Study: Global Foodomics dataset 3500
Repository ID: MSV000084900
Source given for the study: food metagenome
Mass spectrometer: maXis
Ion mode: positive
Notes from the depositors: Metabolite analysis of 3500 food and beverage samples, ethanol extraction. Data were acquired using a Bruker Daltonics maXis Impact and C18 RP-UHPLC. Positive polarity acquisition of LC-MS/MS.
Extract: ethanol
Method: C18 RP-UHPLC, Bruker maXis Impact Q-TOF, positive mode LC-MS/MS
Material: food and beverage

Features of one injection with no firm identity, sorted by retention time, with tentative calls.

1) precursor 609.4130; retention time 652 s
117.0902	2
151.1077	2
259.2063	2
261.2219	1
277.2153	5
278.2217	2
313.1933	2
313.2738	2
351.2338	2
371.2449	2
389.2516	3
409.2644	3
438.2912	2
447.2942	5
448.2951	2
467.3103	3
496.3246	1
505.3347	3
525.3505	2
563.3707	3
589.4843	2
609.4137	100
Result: Mass differences fit C2H6O to 563.3707.

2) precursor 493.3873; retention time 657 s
223.1292	2
269.1367	15
270.1419	1
336.8029	2
381.2630	56	C20H38NaO5+
381.8016	1
382.2664	16
383.2692	2
493.3878	100	precursor
Result: Ion C28H54NaO5+, likely [M+Na]+ of C28H54O5; structure open.
Structure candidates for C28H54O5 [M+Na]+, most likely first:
- 2-ethylhexyl 6-[6-(2-ethylhexoxy)-6-oxohexoxy]hexanoate, CCCCC(CC)COC(=O)CCCCCOCCCCCC(=O)OCC(CC)CCCC: 0.21
- CCCCC(CC)COC(=O)CC(OCC(CC)CCCC)C(=O)OCC(CC)CCCC (in silico): 0.03
- other: 0.76

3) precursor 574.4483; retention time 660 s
149.0960	2
153.0926	6
165.0908	14	C10H13O2+
195.0925	2
205.1254	2
207.1015	100	C12H15O3+
208.1048	13
249.1135	12	C14H17O4+
250.1163	3
431.3918	2
432.3891	2
473.3992	5	C31H53O3+
Result: Ion C35H60NO5+, likely [M+NH4]+ of C35H56O5; structure open. A better scan would help confirm this.

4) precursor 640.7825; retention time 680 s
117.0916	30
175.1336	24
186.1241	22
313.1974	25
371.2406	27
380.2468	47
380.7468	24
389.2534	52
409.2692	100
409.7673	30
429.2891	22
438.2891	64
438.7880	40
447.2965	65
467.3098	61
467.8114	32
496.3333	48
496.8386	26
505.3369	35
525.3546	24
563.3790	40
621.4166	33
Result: Low-mass fragments fit 117.0916 C6H13O2+.

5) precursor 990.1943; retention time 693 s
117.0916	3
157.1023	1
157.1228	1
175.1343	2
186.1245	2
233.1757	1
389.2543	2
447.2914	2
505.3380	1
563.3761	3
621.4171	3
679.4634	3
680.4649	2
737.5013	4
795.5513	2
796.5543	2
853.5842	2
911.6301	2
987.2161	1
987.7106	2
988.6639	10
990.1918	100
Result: Low-mass fragments fit 157.1023 C12H13+, 117.0916 C6H13O2+.

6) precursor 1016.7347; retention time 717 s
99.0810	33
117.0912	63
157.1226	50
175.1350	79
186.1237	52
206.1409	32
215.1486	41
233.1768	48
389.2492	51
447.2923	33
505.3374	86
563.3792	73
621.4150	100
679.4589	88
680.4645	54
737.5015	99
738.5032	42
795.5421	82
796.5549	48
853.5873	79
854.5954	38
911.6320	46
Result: No confident match or formula.

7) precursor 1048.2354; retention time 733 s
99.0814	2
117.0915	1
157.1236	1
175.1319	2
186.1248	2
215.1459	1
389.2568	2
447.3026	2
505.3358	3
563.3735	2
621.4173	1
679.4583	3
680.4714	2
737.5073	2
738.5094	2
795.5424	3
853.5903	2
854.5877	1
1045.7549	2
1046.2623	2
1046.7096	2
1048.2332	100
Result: Low-mass fragments fit 99.0814 C6H11O+.
